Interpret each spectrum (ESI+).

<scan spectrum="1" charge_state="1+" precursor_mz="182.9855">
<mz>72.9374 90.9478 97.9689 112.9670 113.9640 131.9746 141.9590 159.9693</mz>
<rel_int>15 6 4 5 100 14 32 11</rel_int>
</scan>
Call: Likely inorganic or metal-containing ion. (p = 0.80). tR 5.7 min.

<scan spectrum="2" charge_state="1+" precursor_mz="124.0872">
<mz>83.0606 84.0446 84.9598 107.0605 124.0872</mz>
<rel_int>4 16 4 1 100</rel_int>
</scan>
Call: Best ion formula, uncertain: C6H10N3+. tR 5.6 min.

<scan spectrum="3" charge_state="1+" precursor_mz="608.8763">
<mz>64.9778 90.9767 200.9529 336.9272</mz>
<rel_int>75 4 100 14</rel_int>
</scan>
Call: Likely inorganic or metal-containing ion. (p = 0.80). tR 6.3 min.

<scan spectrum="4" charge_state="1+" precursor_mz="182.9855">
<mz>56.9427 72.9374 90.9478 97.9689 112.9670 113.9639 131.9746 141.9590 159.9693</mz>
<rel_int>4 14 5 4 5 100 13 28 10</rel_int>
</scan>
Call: Likely inorganic or metal-containing ion. (p = 0.80). tR 6.1 min.

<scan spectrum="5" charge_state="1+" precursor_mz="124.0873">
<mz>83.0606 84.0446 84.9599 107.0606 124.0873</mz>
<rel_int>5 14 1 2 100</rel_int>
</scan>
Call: Best ion formula, uncertain: C6H10N3+. tR 6.3 min.

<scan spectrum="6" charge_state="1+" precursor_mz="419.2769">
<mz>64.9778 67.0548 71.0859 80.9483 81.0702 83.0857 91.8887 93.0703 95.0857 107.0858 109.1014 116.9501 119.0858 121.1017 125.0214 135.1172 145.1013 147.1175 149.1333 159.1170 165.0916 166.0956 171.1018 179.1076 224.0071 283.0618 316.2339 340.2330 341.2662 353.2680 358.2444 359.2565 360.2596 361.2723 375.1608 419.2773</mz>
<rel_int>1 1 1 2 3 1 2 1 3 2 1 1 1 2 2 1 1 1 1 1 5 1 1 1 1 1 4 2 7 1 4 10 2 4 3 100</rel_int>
<assignment>"" "C5H7+" "C5H11+" "" "C6H9+" "C6H11+" "" "C7H9+" "C7H11+" "C8H11+" "C8H13+" "" "C9H11+" "C9H13+" "C4H6NaO3+" "C10H15+" "C11H13+" "C11H15+" "C11H17+" "C12H15+" "C10H13O2+" "" "C9H15O3+" "C11H15O2+" "" "" "" "" "" "" "" "C21H36NaO3+ (C2H4O2 lost)" "" "C21H38NaO3+ (C2H2O2 lost)" "" "precursor"</assignment>
</scan>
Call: C23H40NaO5+; most likely C23H40O5 as [M+Na]+. No structure assigned. A better scan would help confirm this. (p = 0.75). tR 5.6 min.

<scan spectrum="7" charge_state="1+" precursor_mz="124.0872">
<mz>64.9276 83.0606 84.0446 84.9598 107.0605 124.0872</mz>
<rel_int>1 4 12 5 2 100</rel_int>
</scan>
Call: Best ion formula, uncertain: C6H10N3+. tR 5.8 min.

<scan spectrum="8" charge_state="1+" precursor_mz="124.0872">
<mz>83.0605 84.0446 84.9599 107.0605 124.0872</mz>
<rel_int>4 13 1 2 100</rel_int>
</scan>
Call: Best ion formula, uncertain: C6H10N3+. tR 6.2 min.

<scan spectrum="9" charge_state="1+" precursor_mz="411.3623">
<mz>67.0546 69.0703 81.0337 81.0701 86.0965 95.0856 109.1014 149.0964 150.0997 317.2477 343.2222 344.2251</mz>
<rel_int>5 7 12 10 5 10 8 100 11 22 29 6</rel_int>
<assignment>"C5H7+" "C5H9+" "C5H5O+" "C6H9+" "" "C7H11+" "C8H13+" "C10H13O+" "" "" "" ""</assignment>
</scan>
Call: Best ion formula, uncertain: C29H47O+. This ion alone may not settle the call. (p = 0.59). tR 5.6 min.

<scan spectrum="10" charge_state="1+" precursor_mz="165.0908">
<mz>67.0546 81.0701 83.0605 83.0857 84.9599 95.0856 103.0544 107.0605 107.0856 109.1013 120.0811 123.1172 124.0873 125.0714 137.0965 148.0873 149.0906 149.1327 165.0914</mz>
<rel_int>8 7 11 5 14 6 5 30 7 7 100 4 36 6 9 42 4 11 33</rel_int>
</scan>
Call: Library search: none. Formula: undetermined. Small ions: 148.0873 C8H10N3+, 137.0965 C9H13O+, 125.0714 C6H9N2O+, 124.0873 C6H10N3+, 120.0811 C8H10N+, 109.1013 C8H13+, 107.0856 C8H11+, 107.0605 C6H7N2+, 103.0544 C8H7+, 95.0856 C7H11+, 81.0701 C6H9+, 67.0546 C5H7+. Commonly read as 120.0811 (phenylalanine immonium), though other structures fit. tR 5.9 min.

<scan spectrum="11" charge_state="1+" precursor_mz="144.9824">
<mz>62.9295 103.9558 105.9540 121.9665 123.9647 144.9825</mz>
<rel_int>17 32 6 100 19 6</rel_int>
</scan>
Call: Likely inorganic or metal-containing ion. (p = 0.80). tR 6.0 min.

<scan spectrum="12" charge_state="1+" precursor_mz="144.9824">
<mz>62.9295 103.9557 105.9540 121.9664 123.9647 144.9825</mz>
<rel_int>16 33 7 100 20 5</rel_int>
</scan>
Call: Likely inorganic or metal-containing ion. (p = 0.80). tR 5.7 min.

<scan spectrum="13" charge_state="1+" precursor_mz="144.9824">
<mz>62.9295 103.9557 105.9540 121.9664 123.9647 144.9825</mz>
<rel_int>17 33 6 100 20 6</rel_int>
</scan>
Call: Likely inorganic or metal-containing ion. (p = 0.80). tR 6.1 min.

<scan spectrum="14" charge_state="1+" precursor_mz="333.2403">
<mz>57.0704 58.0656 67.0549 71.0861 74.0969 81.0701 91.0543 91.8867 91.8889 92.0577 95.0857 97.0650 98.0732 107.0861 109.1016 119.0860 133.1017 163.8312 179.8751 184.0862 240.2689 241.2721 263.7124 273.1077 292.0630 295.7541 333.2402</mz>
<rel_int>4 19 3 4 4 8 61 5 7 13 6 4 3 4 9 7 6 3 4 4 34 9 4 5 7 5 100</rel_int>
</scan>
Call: Best ion formula, uncertain: C19H34NaO3+. A better scan would help confirm this. tR 6.2 min.

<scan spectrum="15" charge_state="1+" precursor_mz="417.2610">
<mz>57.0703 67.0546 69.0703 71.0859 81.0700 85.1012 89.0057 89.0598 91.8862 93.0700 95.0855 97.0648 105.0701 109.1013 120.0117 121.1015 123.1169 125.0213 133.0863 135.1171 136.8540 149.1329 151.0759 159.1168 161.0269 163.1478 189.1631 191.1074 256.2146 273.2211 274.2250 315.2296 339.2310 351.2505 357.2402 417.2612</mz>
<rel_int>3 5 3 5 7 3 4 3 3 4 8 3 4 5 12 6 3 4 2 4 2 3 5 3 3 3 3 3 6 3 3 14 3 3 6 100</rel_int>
<assignment>"C4H9+" "C5H7+" "C5H9+" "C5H11+" "C6H9+" "C6H13+" "" "" "" "C7H9+" "C7H11+" "C6H9O+" "C8H9+" "C8H13+" "" "C9H13+" "C9H15+" "C4H6NaO3+" "" "C10H15+" "" "C11H17+" "C9H11O2+" "C12H15+" "" "C12H19+" "" "C12H15O2+" "" "C19H29O+ (C4H9NaO4 lost)" "" "C19H32NaO2+ (C4H6O3 lost)" "C21H32NaO2+ (C2H6O3 lost)" "C19H36NaO4+ (C4H2O lost)" "C21H34NaO3+ (C2H4O2 lost)" "precursor"</assignment>
</scan>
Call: C23H38NaO5+; most likely C23H38O5 as [M+Na]+. No structure assigned. (p = 0.77). tR 5.8 min.

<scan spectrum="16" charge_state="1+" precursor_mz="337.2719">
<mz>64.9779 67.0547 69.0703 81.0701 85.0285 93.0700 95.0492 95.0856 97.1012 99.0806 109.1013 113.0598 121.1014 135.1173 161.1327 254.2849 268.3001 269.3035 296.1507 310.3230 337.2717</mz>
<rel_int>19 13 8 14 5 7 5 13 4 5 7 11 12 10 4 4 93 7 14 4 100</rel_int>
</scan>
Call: Best ion formula, uncertain: C19H38NaO3+. tR 6.1 min.

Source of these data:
Source: Homo sapiens
Acquired on: Q Exactive
Material: feces
Treatment: omnivore diet
Extract: methanol-water (1:1)
Method: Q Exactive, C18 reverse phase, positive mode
Material form: lyophilized
Project: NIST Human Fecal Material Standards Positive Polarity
